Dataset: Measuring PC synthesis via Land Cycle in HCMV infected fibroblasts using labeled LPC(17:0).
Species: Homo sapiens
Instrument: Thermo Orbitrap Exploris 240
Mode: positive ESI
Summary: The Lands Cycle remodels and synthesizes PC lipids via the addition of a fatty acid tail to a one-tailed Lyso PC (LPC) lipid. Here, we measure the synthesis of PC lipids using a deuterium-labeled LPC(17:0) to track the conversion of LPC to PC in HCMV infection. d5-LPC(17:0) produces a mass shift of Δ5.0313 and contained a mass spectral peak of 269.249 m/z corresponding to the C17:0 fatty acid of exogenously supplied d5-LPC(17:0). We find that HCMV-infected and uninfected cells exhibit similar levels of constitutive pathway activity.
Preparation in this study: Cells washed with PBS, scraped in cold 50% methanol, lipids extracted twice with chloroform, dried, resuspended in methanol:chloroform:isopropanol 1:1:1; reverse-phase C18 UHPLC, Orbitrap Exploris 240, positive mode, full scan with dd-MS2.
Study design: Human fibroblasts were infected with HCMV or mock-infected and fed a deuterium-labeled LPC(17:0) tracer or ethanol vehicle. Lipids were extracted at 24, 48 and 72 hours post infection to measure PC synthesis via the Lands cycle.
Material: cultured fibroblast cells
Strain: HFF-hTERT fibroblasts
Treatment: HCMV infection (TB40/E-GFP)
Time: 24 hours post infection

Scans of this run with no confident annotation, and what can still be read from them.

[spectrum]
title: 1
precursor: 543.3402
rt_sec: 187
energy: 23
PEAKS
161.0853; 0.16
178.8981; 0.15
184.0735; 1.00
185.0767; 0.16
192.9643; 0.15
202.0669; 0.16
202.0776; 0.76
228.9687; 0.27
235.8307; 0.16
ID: Candidate ion formulas, none certain: C24H52N2O9P+, score 0.09.

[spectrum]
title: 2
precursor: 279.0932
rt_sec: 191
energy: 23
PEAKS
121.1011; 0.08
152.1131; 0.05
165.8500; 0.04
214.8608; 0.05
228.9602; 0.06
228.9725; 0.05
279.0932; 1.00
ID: Best ion formula, uncertain: C18H16OP+. The spectrum may be mixed.

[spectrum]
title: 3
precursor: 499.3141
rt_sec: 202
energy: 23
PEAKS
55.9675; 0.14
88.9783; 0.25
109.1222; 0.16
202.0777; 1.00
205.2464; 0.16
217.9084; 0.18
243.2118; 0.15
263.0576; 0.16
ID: Candidate ion formulas, none certain: C22H48N2O8P+, score 0.26.

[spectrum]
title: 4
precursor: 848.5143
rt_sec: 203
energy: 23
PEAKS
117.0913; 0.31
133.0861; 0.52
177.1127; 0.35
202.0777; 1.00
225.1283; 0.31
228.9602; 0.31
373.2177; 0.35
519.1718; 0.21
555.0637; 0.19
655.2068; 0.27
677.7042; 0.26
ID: Unknown.

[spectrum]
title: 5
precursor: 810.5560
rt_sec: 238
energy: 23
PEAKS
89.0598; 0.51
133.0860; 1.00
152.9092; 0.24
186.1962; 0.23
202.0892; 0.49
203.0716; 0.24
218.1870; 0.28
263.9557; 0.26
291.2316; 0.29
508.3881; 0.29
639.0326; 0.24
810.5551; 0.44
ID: Unassigned.

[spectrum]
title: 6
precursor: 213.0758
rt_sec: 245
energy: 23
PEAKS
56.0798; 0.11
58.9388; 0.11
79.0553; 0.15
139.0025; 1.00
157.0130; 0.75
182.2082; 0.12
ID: Best ion formula, uncertain: C10H13O5+. Confidence 0.68.
Peak formulas, by exact mass: 157.0130 C6H5O5+

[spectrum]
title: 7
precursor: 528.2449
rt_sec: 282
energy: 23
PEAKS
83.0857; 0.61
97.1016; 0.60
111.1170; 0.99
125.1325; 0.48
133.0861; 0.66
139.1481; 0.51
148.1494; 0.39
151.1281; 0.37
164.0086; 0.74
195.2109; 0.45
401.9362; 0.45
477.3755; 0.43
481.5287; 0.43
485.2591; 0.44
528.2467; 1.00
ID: Best ion formula, uncertain: C22H45KNNaO7P+. Another ion of the same compound would help confirm this. Confidence 0.58.
Peak formulas, by exact mass: 83.0857 C6H11+ | 97.1016 C7H13+ | 111.1170 C8H15+ | 125.1325 C9H17+ | 133.0861 C6H13O3+ | 139.1481 C10H19+ | 164.0086 C2H8NNaO4P+ | 195.2109 C14H27+ | 528.2467 C22H45KNNaO7P+ (precursor)

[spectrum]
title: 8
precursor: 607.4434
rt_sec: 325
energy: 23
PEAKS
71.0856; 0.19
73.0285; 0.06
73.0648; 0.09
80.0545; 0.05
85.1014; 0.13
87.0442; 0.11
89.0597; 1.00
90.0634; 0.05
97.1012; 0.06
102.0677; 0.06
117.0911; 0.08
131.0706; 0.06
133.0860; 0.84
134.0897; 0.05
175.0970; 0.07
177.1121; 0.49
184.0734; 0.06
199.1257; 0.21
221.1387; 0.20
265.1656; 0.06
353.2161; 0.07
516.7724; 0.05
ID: Unassigned. The spectrum may be mixed.

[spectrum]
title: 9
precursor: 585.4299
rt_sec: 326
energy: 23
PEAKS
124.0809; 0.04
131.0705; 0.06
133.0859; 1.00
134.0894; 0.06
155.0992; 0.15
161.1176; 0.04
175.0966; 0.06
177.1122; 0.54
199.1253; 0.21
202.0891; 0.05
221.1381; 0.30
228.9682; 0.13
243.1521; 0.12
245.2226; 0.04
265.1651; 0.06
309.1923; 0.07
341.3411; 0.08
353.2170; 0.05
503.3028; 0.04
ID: Unknown. The spectrum may be mixed.

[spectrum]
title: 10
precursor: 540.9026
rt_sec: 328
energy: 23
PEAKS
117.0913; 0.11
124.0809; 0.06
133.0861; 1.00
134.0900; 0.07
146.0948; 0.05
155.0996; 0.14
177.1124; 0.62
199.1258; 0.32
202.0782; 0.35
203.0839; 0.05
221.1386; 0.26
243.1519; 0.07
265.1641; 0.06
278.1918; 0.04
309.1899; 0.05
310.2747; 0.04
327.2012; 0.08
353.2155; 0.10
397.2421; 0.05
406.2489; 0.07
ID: Unassigned.

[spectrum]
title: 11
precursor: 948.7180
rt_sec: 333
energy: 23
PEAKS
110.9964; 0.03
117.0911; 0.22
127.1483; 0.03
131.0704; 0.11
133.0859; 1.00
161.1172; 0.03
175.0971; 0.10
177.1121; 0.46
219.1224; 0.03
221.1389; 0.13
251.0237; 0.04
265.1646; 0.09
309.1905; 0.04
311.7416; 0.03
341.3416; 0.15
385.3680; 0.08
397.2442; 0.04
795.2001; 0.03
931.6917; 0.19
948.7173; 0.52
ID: [M+NH4]+ of C48H98O16; a weak lead is CCCCCCCCCCCCCCCCCCOCCOCCOCCOCCOCCOCCOCCOCCOCCOCCOCCOCCOCCOCCOCCO or something close to it. Confidence 0.50.
Peak formulas, by exact mass: 117.0911 C6H13O2+ | 131.0704 C6H11O3+ | 133.0859 C6H13O3+ | 175.0971 C8H15O4+ | 177.1121 C8H17O4+ | 221.1389 C10H21O5+ | 265.1646 C12H25O6+ | 309.1905 C14H29O7+ | 341.3416 C22H45O2+ | 385.3680 C24H49O3+ | 931.6917 C48H99O16+ | 948.7173 C48H102NO16+ (precursor)
Chance of each structure for C48H98O16 [M+NH4]+: CCCCCCCCCCCCCCCCCCOCCOCCOCCOCCOCCOCCOCCOCCOCCOCCOCCOCCOCCOCCOCCO, p=0.35 | something else, p=0.65

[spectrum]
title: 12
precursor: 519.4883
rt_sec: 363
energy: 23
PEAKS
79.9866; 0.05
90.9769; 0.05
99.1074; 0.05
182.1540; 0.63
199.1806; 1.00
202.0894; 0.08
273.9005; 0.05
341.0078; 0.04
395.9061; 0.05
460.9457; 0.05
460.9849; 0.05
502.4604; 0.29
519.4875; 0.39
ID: Best ion formula, uncertain: C33H63N2O2+. Confidence 0.54.
Peak formulas, by exact mass: 182.1540 C11H20NO+ | 199.1806 C11H23N2O+ | 502.4604 C33H60NO2+ | 519.4875 C33H63N2O2+ (precursor)

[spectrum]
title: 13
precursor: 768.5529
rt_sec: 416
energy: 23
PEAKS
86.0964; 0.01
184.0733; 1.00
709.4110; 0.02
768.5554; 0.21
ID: Ion C43H79NO8P+, likely [M+H]+ of C43H78NO8P; structure open. Likely class: Glycerophospholipids. Confidence 0.90.
Peak formulas, by exact mass: 184.0733 C5H15NO4P+ | 768.5554 C43H79NO8P+ (precursor)

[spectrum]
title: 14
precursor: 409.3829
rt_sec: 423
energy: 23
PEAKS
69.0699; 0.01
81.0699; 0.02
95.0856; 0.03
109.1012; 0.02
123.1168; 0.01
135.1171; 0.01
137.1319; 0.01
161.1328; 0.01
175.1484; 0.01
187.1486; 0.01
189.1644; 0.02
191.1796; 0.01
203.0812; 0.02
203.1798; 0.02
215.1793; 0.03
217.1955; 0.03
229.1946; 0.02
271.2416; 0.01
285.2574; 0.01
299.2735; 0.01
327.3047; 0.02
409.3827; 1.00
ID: Best ion formula, uncertain: C30H49+. Confidence 0.85.
Peak formulas, by exact mass: 69.0699 C5H9+ | 81.0699 C6H9+ | 95.0856 C7H11+ | 109.1012 C8H13+ | 123.1168 C9H15+ | 135.1171 C10H15+ | 137.1319 C10H17+ | 161.1328 C12H17+ | 175.1484 C13H19+ | 187.1486 C14H19+ | 189.1644 C14H21+ | 191.1796 C14H23+ | 203.1798 C15H23+ | 215.1793 C16H23+ | 217.1955 C16H25+ | 229.1946 C17H25+ | 271.2416 C20H31+ | 285.2574 C21H33+ | 299.2735 C22H35+ | 327.3047 C24H39+ | 409.3827 C30H49+ (precursor)

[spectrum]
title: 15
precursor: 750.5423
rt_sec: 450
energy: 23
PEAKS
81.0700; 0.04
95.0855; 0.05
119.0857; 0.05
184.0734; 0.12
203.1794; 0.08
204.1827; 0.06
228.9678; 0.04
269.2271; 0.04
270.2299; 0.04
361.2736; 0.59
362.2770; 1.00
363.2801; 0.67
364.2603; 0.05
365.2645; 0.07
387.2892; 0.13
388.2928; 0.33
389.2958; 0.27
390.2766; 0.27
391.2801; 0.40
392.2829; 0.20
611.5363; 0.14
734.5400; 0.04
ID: Composition C43H77NO7P+; not identified further. Likely class: Glycerophospholipids. Confidence 1.00.
Peak formulas, by exact mass: 95.0855 C7H11+ | 119.0857 C9H11+ | 184.0734 C5H15NO4P+ | 203.1794 C15H23+ | 361.2736 C23H37O3+ | 364.2603 C18H39NO4P+ | 387.2892 C25H39O3+ | 390.2766 C20H41NO4P+

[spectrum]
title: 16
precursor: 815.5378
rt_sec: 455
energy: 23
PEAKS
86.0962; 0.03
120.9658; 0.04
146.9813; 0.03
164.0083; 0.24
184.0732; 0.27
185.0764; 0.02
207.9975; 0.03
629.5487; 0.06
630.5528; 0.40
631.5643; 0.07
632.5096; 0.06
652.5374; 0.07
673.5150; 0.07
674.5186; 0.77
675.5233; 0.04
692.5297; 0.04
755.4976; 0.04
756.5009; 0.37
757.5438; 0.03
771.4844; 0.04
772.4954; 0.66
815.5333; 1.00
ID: Best ion formula, uncertain: C45H78NNaO8P+. The selected precursor is its M+1 isotope peak.

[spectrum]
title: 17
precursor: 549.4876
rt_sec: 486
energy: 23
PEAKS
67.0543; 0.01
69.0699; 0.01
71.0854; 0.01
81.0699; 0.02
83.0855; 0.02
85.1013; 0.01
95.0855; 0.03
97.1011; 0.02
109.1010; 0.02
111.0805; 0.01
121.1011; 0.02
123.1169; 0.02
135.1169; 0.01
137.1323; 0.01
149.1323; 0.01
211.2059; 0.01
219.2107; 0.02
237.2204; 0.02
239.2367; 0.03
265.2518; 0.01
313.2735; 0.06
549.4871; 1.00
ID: Ion C35H65O4+, likely [M+H-H2O]+ of C35H66O5; structure open. Confidence 0.79.
Peak formulas, by exact mass: 67.0543 C5H7+ | 69.0699 C5H9+ | 71.0854 C5H11+ | 81.0699 C6H9+ | 83.0855 C6H11+ | 85.1013 C6H13+ | 95.0855 C7H11+ | 97.1011 C7H13+ | 109.1010 C8H13+ | 111.0805 C7H11O+ | 121.1011 C9H13+ | 123.1169 C9H15+ | 135.1169 C10H15+ | 137.1323 C10H17+ | 149.1323 C11H17+ | 211.2059 C14H27O+ | 219.2107 C16H27+ | 237.2204 C16H29O+ | 239.2367 C16H31O+ | 265.2518 C18H33O+ | 313.2735 C19H37O3+ | 549.4871 C35H65O4+ (precursor)

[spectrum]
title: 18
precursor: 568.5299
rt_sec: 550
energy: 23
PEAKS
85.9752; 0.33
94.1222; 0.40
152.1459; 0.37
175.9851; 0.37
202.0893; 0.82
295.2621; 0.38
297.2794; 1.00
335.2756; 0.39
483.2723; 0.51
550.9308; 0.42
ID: Best ion formula, uncertain: C35H70NO4+. Some main peaks are unassigned, so the spectrum may be mixed.

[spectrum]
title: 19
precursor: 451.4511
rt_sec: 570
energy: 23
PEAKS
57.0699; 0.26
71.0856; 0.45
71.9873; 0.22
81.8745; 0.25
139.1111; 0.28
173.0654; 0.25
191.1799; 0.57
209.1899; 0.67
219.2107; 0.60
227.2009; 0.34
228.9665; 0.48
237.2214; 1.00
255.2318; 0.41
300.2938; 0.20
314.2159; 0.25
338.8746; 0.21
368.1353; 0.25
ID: Candidate ion formulas, none certain: C30H59O2+, score 0.78. The first would be C30H58O2 as [M+H]+. Assuming C30H59O2+: assigned ions: 255.2318 C16H31O2+, 237.2214 C16H29O+, 227.2009 C14H27O2+, 219.2107 C16H27+, 209.1899 C14H25O+, 191.1799 C14H23+, 139.1111 C9H15O+, 71.0856 C5H11+, 57.0699 C4H9+.

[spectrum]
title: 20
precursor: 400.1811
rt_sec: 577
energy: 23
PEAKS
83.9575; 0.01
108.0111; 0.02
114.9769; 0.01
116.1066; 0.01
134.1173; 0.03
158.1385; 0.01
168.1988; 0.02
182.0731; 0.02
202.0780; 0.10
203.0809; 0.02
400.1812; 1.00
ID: Candidate ion formulas, none certain: C18H31N3O3PS+, score 0.57. The first would be C18H30N3O3PS as [M+H]+.

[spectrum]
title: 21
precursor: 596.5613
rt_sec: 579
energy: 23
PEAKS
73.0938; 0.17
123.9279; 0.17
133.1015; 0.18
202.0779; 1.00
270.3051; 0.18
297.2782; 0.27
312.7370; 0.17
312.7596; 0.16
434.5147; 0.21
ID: Best ion formula, uncertain: C37H74NO4+.

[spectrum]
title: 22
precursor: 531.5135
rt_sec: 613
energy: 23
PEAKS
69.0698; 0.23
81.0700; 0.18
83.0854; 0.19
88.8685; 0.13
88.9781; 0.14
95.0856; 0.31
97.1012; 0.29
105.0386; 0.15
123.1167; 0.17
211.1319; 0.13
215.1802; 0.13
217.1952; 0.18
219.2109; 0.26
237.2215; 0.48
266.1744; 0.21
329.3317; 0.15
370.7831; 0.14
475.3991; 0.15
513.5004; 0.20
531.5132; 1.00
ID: Best ion formula, uncertain: C36H67O2+. Confidence 0.80. The spectrum may be mixed.
Peak formulas, by exact mass: 69.0698 C5H9+ | 81.0700 C6H9+ | 83.0854 C6H11+ | 95.0856 C7H11+ | 97.1012 C7H13+ | 123.1167 C9H15+ | 215.1802 C16H23+ | 217.1952 C16H25+ | 219.2109 C16H27+ | 237.2215 C16H29O+ | 531.5132 C36H67O2+ (precursor)
